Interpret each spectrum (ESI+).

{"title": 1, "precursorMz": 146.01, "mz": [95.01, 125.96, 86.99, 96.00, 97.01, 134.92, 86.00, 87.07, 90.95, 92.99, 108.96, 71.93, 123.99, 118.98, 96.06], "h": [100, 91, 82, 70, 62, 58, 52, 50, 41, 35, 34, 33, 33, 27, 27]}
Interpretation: Likely inorganic or metal-containing ion. This scan alone may not settle the call. Confidence 0.74. RT = 131 s

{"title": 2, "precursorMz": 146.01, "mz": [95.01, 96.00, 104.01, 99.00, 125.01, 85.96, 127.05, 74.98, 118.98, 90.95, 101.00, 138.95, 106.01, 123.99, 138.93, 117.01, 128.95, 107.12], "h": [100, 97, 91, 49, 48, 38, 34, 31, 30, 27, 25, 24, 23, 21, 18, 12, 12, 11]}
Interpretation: Likely inorganic or metal-containing ion. This scan alone may not settle the call. Confidence 0.55. RT = 132 s

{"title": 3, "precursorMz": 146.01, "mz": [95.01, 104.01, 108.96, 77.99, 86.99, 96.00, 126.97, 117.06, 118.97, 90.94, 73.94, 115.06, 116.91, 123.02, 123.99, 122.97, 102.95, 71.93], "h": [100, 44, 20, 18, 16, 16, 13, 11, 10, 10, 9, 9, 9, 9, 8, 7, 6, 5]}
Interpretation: Likely inorganic or metal-containing ion. This scan alone may not settle the call. Confidence 0.71. RT = 132 s

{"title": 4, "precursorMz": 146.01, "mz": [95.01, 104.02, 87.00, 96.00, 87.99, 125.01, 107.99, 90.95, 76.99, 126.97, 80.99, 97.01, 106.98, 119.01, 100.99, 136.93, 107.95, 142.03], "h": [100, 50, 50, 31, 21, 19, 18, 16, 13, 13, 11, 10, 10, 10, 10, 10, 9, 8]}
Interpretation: Likely inorganic or metal-containing ion. This scan alone may not settle the call. Confidence 0.58. RT = 133 s

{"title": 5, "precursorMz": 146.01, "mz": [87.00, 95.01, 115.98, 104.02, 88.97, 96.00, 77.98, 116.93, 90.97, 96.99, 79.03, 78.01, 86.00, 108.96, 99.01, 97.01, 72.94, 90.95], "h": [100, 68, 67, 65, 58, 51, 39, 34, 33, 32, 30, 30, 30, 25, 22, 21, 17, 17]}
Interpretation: Likely inorganic or metal-containing ion. This scan alone may not settle the call. Confidence 0.73. RT = 133 s

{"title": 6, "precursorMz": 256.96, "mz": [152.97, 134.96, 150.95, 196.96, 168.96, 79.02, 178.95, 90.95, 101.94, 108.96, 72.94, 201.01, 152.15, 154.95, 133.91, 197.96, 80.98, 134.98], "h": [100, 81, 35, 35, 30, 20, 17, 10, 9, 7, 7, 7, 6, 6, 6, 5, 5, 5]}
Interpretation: Likely inorganic or metal-containing ion. Confidence 0.80. RT = 135 s

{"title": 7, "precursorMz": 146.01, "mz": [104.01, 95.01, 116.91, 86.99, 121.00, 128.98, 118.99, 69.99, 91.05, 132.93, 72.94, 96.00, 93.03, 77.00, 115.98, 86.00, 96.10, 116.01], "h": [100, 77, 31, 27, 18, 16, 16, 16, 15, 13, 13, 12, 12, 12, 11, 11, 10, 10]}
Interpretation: Likely inorganic or metal-containing ion. This scan alone may not settle the call. Confidence 0.74. RT = 136 s

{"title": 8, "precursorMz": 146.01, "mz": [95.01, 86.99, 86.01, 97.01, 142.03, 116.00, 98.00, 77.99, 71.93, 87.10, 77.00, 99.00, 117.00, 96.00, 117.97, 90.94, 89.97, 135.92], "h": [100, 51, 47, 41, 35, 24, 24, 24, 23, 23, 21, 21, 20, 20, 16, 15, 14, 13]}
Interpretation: Likely inorganic or metal-containing ion. This scan alone may not settle the call. Confidence 0.74. RT = 137 s

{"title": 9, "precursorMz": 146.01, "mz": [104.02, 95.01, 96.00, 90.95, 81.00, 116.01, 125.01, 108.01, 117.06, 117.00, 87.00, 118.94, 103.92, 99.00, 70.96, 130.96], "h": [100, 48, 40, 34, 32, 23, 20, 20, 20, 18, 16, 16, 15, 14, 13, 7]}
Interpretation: Likely inorganic or metal-containing ion. This scan alone may not settle the call. Confidence 0.70. RT = 138 s

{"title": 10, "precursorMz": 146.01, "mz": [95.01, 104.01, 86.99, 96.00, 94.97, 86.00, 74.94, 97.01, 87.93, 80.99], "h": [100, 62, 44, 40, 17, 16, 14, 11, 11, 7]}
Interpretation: Likely inorganic or metal-containing ion. This scan alone may not settle the call. Confidence 0.56. RT = 143 s

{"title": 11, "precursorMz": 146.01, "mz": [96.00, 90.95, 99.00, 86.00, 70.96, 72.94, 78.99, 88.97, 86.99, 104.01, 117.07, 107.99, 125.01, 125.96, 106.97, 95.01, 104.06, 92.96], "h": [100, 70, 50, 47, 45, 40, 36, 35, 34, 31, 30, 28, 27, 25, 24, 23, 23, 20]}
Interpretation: Likely inorganic or metal-containing ion. This scan alone may not settle the call. Confidence 0.67. RT = 144 s

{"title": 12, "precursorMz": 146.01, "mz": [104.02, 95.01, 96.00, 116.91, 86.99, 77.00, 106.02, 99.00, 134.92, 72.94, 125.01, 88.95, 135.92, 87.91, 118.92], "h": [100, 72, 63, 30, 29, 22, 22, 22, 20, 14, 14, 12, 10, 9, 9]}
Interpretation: Likely inorganic or metal-containing ion. This scan alone may not settle the call. Confidence 0.61. RT = 144 s

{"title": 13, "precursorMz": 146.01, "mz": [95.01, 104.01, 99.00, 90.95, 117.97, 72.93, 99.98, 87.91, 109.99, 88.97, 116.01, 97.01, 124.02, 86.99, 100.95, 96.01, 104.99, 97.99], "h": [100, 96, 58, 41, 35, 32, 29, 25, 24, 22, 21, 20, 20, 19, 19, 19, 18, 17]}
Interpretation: Likely inorganic or metal-containing ion. This scan alone may not settle the call. Confidence 0.67. RT = 145 s

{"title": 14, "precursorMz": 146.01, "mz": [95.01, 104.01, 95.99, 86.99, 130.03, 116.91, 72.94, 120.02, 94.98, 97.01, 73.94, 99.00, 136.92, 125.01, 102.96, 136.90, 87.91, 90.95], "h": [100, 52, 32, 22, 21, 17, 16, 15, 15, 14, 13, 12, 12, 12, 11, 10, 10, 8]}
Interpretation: Likely inorganic or metal-containing ion. This scan alone may not settle the call. Confidence 0.65. RT = 145 s

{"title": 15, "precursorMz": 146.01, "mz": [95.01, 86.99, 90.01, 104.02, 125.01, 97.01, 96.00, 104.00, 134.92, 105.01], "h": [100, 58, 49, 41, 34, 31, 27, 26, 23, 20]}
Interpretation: Likely inorganic or metal-containing ion. This scan alone may not settle the call. Confidence 0.51. RT = 147 s

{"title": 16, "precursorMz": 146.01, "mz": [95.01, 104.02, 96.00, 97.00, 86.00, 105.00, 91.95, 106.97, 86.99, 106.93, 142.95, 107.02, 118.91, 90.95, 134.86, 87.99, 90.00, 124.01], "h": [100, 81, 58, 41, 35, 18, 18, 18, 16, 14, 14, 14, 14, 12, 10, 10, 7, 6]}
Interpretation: Likely inorganic or metal-containing ion. This scan alone may not settle the call. Confidence 0.68. RT = 148 s

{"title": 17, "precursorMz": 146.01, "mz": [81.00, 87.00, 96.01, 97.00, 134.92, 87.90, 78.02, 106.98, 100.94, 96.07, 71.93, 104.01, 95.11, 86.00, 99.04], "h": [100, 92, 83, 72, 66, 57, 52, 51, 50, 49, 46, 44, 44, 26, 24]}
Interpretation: Likely inorganic or metal-containing ion. This scan alone may not settle the call. Confidence 0.70. RT = 150 s

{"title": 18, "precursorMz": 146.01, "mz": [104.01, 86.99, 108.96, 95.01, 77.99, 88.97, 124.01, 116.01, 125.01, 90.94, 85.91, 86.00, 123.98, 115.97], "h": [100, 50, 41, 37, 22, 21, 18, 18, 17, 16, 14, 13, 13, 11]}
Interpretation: Likely inorganic or metal-containing ion. This scan alone may not settle the call. Confidence 0.70. RT = 152 s

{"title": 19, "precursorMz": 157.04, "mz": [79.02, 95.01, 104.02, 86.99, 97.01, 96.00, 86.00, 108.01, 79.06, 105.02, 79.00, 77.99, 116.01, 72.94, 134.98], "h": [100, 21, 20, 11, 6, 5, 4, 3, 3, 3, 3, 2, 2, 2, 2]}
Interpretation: Ion formula probably C4H13O2S2+. This scan alone may not settle the call. Confidence 0.90. RT = 153 s

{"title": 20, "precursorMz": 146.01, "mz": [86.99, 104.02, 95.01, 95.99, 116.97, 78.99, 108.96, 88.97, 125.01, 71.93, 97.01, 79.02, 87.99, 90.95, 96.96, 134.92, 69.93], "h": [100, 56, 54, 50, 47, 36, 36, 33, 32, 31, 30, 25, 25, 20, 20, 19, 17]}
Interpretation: Likely inorganic or metal-containing ion. This scan alone may not settle the call. Confidence 0.69. RT = 153 s

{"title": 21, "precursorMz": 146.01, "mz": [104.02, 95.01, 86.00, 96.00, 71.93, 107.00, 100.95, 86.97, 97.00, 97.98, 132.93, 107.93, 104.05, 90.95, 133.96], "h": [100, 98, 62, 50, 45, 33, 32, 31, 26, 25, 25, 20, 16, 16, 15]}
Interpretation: Likely inorganic or metal-containing ion. This scan alone may not settle the call. Confidence 0.63. RT = 155 s

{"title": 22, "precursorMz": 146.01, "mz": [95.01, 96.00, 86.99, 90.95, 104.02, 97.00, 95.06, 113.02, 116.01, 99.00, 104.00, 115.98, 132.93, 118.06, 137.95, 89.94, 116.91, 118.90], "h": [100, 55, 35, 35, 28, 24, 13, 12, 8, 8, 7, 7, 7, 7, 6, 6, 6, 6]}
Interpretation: Likely inorganic or metal-containing ion. This scan alone may not settle the call. Confidence 0.67. RT = 159 s

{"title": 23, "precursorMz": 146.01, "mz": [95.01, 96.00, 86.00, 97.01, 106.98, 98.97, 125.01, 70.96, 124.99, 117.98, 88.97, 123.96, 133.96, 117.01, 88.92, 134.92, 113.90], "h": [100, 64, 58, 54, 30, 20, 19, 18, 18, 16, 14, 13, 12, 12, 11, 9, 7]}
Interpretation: Likely inorganic or metal-containing ion. This scan alone may not settle the call. Confidence 0.70. RT = 159 s

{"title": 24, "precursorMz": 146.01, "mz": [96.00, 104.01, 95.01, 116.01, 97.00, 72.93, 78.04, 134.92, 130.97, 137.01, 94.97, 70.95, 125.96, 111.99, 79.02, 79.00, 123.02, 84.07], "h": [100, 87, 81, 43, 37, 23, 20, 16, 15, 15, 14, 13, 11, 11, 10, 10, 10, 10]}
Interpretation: Likely inorganic or metal-containing ion. This scan alone may not settle the call. Confidence 0.63. RT = 160 s

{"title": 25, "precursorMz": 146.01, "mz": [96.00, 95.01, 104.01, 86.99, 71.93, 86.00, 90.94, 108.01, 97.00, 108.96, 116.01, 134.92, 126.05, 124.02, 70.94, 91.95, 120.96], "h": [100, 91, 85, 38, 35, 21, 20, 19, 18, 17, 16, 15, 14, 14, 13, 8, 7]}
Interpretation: Likely inorganic or metal-containing ion. This scan alone may not settle the call. Confidence 0.51. RT = 161 s

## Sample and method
Acquired on: Maxis II HD Bruker q-TOF
Run type: blank
Project: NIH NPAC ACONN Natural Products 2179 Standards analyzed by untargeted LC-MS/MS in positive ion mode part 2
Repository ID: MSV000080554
